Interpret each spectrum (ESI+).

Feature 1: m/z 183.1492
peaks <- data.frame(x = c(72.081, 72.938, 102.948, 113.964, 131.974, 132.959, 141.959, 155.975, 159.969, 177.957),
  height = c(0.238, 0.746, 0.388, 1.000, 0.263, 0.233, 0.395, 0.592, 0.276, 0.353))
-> Tentative composition C10H19N2O+. Much of the strong signal is not assigned to this ion. Retention time: 0.2 min.

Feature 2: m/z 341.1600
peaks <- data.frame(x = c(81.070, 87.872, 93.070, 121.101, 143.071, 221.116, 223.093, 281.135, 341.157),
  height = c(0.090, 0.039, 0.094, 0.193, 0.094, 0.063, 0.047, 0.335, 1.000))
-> Small ions: 143.071 C7H11O3+, 121.101 C9H13+, 93.070 C7H9+, 81.070 C6H9+. Retention time: 3.8 min.

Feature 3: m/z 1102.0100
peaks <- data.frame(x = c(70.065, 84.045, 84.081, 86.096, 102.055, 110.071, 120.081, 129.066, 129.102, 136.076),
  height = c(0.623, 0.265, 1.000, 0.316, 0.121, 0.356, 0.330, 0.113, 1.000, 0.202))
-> Small ions: 136.076 C8H10NO+, 129.102 C6H13N2O+, 129.066 C5H9N2O2+, 120.081 C8H10N+, 110.071 C5H8N3+, 102.055 C4H8NO2+, 86.096 C5H12N+, 84.081 C5H10N+, 84.045 C4H6NO+, 70.065 C4H8N+. Retention time: 3.8 min.

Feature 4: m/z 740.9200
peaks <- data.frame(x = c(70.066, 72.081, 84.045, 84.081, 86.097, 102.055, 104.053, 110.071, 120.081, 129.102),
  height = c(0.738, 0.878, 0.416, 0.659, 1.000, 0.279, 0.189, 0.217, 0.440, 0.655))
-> Small ions: 129.102 C6H13N2O+, 120.081 C8H10N+, 110.071 C5H8N3+, 102.055 C4H8NO2+, 86.097 C5H12N+, 84.081 C5H10N+, 84.045 C4H6NO+, 72.081 C4H10N+, 70.066 C4H8N+. Retention time: 3.9 min.

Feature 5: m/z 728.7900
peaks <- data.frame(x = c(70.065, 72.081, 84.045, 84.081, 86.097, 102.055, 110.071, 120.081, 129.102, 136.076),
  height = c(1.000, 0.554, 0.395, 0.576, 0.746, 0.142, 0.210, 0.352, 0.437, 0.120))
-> Small ions: 136.076 C8H10NO+, 129.102 C6H13N2O+, 120.081 C8H10N+, 110.071 C5H8N3+, 102.055 C4H8NO2+, 86.097 C5H12N+, 84.081 C5H10N+, 84.045 C4H6NO+, 72.081 C4H10N+, 70.065 C4H8N+. Retention time: 4.0 min.

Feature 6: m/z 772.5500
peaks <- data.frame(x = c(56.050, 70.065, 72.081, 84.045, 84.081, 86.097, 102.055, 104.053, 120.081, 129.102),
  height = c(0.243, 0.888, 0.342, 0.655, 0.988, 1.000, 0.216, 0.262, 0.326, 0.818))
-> Small ions: 129.102 C6H13N2O+, 120.081 C8H10N+, 102.055 C4H8NO2+, 86.097 C5H12N+, 84.081 C5H10N+, 84.045 C4H6NO+, 72.081 C4H10N+, 70.065 C4H8N+, 56.050 C3H6N+. Retention time: 4.0 min.

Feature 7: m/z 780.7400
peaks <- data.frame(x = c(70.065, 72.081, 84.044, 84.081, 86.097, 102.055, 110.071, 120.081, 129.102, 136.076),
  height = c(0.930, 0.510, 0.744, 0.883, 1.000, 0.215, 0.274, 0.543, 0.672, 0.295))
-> Small ions: 136.076 C8H10NO+, 129.102 C6H13N2O+, 120.081 C8H10N+, 110.071 C5H8N3+, 102.055 C4H8NO2+, 86.097 C5H12N+, 84.081 C5H10N+, 84.044 C4H6NO+, 72.081 C4H10N+, 70.065 C4H8N+. Retention time: 4.2 min.

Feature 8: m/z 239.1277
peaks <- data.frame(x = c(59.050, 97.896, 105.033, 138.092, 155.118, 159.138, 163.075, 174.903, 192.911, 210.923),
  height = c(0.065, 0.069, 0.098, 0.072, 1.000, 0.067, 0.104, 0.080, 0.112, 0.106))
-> Tentative composition C13H19O4+. This ion alone may not settle the call. Much of the strong signal is not assigned to this ion. Retention time: 4.3 min.

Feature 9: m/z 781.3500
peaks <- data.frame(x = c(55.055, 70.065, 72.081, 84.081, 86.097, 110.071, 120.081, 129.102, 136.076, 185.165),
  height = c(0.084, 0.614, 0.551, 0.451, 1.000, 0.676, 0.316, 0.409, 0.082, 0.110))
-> Small ions: 136.076 C8H10NO+, 129.102 C6H13N2O+, 120.081 C8H10N+, 110.071 C5H8N3+, 86.097 C5H12N+, 84.081 C5H10N+, 72.081 C4H10N+, 70.065 C4H8N+, 55.055 C4H7+. Retention time: 4.4 min.

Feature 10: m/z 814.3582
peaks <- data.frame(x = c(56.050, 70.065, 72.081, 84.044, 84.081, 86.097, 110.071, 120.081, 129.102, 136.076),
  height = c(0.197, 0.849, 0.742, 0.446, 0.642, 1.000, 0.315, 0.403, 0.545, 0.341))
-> Small ions: 136.076 C8H10NO+, 129.102 C6H13N2O+, 120.081 C8H10N+, 110.071 C5H8N3+, 86.097 C5H12N+, 84.081 C5H10N+, 84.044 C4H6NO+, 72.081 C4H10N+, 70.065 C4H8N+, 56.050 C3H6N+. Retention time: 4.5 min.

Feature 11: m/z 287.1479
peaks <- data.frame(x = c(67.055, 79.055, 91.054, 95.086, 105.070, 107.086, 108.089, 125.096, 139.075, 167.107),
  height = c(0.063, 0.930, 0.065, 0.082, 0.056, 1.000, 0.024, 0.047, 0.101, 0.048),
  annotation = c("C5H7+", "C6H7+", "C7H7+ (C7H16O6 lost)", "C7H11+ (C7H12O6 lost)", "C8H9+ (C6H14O6 lost)", "C8H11+ (C6H12O6 lost)", NA, "C8H13O+ (C6H10O5 lost)", "C8H11O2+ (C6H12O4 lost)", "C10H15O2+ (C4H8O4 lost)"))
-> C14H23O6+; most likely C14H22O6 as [M+H]+. No structure assigned. Retention time: 4.5 min.

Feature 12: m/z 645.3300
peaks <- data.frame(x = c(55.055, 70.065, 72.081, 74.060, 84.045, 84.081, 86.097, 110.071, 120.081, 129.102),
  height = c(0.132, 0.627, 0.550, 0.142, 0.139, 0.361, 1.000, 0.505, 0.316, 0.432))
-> Small ions: 129.102 C6H13N2O+, 120.081 C8H10N+, 110.071 C5H8N3+, 86.097 C5H12N+, 84.081 C5H10N+, 84.045 C4H6NO+, 74.060 C3H8NO+, 72.081 C4H10N+, 70.065 C4H8N+, 55.055 C4H7+. Retention time: 4.5 min.

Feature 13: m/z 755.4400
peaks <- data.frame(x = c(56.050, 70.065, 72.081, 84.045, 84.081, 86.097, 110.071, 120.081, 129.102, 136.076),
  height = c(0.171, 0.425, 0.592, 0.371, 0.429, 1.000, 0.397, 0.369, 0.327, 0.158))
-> Small ions: 136.076 C8H10NO+, 129.102 C6H13N2O+, 120.081 C8H10N+, 110.071 C5H8N3+, 86.097 C5H12N+, 84.081 C5H10N+, 84.045 C4H6NO+, 72.081 C4H10N+, 70.065 C4H8N+, 56.050 C3H6N+. Retention time: 4.6 min.

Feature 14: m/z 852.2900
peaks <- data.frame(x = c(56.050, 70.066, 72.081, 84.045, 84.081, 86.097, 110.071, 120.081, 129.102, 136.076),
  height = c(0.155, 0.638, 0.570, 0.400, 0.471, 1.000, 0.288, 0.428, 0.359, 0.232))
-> Small ions: 136.076 C8H10NO+, 129.102 C6H13N2O+, 120.081 C8H10N+, 110.071 C5H8N3+, 86.097 C5H12N+, 84.081 C5H10N+, 84.045 C4H6NO+, 72.081 C4H10N+, 70.066 C4H8N+, 56.050 C3H6N+. Retention time: 4.7 min.

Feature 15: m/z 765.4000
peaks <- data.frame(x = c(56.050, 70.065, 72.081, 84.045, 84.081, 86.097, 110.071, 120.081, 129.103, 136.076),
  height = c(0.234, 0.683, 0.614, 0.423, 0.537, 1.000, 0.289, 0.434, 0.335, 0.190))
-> Small ions: 129.103 C6H13N2O+, 120.081 C8H10N+, 110.071 C5H8N3+, 86.097 C5H12N+, 84.081 C5H10N+, 84.045 C4H6NO+, 72.081 C4H10N+, 70.065 C4H8N+, 56.050 C3H6N+. Retention time: 4.8 min.

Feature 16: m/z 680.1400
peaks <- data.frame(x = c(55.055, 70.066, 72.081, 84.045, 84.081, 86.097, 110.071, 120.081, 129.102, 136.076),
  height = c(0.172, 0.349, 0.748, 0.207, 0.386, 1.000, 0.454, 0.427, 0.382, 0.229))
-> Small ions: 136.076 C8H10NO+, 129.102 C6H13N2O+, 120.081 C8H10N+, 110.071 C5H8N3+, 86.097 C5H12N+, 84.081 C5H10N+, 84.045 C4H6NO+, 72.081 C4H10N+, 70.066 C4H8N+, 55.055 C4H7+. Formula candidates: C28H30N3O15S+ (score 0.09, explains 98%). Retention time: 5.0 min.

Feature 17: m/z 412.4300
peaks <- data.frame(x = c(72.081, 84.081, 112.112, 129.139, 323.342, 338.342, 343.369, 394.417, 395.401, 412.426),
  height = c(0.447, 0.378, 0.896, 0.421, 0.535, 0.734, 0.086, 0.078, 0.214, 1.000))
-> Small ions: 129.139 C7H17N2+, 112.112 C7H14N+, 84.081 C5H10N+, 72.081 C4H10N+. Retention time: 5.2 min.

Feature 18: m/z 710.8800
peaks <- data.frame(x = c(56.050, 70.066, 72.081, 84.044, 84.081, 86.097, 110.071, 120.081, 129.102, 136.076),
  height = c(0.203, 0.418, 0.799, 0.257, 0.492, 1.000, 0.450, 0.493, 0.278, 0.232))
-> Small ions: 136.076 C8H10NO+, 129.102 C6H13N2O+, 120.081 C8H10N+, 110.071 C5H8N3+, 86.097 C5H12N+, 84.081 C5H10N+, 84.044 C4H6NO+, 72.081 C4H10N+, 70.066 C4H8N+, 56.050 C3H6N+. Retention time: 5.3 min.

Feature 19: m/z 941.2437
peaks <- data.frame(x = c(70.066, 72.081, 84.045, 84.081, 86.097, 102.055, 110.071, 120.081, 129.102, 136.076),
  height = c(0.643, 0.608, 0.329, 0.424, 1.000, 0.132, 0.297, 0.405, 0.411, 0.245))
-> Small ions: 136.076 C8H10NO+, 129.102 C6H13N2O+, 120.081 C8H10N+, 110.071 C5H8N3+, 102.055 C4H8NO2+, 86.097 C5H12N+, 84.081 C5H10N+, 84.045 C4H6NO+, 72.081 C4H10N+, 70.066 C4H8N+. Retention time: 5.4 min.

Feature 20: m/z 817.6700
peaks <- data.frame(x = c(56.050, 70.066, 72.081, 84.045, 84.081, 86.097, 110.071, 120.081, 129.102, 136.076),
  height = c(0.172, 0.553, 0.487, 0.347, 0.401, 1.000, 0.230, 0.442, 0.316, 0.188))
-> Small ions: 136.076 C8H10NO+, 129.102 C6H13N2O+, 120.081 C8H10N+, 110.071 C5H8N3+, 86.097 C5H12N+, 84.081 C5H10N+, 84.045 C4H6NO+, 72.081 C4H10N+, 70.066 C4H8N+, 56.050 C3H6N+. Retention time: 5.4 min.

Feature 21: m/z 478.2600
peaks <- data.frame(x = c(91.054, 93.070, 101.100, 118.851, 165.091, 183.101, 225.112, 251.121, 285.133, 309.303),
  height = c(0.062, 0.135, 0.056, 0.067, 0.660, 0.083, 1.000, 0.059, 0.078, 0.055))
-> Small ions: 165.091 C10H13O2+, 93.070 C7H9+, 91.054 C7H7+. Retention time: 5.6 min.

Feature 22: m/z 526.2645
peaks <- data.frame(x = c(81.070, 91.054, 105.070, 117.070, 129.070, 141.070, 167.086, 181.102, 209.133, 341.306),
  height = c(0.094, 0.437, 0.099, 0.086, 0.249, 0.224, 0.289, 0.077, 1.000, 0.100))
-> Formula candidates: C26H40NO10+ (score 0.67, explains 75%). Under C26H40NO10+: assigned ions: 209.133 C16H17+, 181.102 C14H13+, 167.086 C13H11+, 141.070 C11H9+, 129.070 C10H9+, 117.070 C9H9+, 105.070 C8H9+, 91.054 C7H7+, 81.070 C6H9+. Retention time: 5.8 min.

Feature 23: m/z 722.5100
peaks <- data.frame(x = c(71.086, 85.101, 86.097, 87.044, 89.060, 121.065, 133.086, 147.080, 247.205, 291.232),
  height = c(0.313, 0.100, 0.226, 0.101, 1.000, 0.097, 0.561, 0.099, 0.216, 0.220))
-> Small ions: 133.086 C6H13O3+, 121.065 C8H9O+, 89.060 C4H9O2+, 87.044 C4H7O2+, 86.097 C5H12N+, 85.101 C6H13+, 71.086 C5H11+. Retention time: 6.8 min.

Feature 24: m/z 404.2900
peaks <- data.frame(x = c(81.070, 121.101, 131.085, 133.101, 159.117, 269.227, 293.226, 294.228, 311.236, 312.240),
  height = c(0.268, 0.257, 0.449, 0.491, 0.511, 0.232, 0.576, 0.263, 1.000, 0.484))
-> Small ions: 159.117 C12H15+, 133.101 C10H13+, 131.085 C10H11+, 121.101 C9H13+, 81.070 C6H9+. Formula candidates: C23H38N3O3+ (score 0.36, explains 88%). Retention time: 7.4 min.

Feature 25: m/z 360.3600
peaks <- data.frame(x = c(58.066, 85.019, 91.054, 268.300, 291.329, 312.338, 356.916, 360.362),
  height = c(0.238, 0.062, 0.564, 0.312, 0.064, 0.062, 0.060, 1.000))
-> Small ions: 91.054 C7H7+, 58.066 C3H8N+. Retention time: 7.5 min.

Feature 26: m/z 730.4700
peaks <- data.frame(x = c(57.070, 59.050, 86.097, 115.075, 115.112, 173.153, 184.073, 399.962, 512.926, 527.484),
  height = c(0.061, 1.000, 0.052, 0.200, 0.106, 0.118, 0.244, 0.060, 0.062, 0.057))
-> Small ions: 173.153 C10H21O2+, 115.112 C7H15O+, 115.075 C6H11O2+, 86.097 C5H12N+, 59.050 C3H7O+, 57.070 C4H9+. Retention time: 7.6 min.

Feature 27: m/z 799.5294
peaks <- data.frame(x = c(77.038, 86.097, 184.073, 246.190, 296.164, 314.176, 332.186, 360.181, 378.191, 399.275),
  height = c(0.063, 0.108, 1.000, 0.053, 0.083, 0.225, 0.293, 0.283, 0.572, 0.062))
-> Tentative composition C43H77NO10P+. The selected precursor is its M+1 isotope peak. Retention time: 8.3 min.

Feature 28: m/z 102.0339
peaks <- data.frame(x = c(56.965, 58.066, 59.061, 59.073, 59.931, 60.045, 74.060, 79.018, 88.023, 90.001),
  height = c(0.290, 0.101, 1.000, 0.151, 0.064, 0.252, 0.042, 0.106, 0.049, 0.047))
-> Unassigned. Retention time: 8.5 min.

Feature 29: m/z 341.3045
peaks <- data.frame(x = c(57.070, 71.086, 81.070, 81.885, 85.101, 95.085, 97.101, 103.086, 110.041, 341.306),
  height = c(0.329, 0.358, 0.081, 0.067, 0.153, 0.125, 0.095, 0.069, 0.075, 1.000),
  annotation = c("C4H9+", "C5H11+", "C6H9+", NA, "C6H13+", "C7H11+", "C7H13+", NA, NA, "C21H41O3+ precursor"))
-> Probably MG 18:0, C21H42O4, as [M+H-H2O]+. Retention time: 9.6 min.

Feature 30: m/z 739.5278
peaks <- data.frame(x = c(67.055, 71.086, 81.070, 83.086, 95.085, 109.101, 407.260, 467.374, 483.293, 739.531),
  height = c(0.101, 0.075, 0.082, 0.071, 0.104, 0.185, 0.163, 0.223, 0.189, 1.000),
  annotation = c("C5H7+", "C5H11+", "C6H9+", "C6H11+", "C7H11+", "C8H13+", NA, "C28H51O5+", NA, "C42H76O8P+ precursor"))
-> Tentative composition C42H76O8P+. Likely class: Glycerophospholipids. Retention time: 10.1 min.

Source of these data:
Source: Mus musculus
MS platform: Q Exactive
Preparation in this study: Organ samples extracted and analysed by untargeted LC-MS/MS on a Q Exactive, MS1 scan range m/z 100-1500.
Sex: female
Material: brain
Dataset: ABX 3D Mouse Plates 22-28
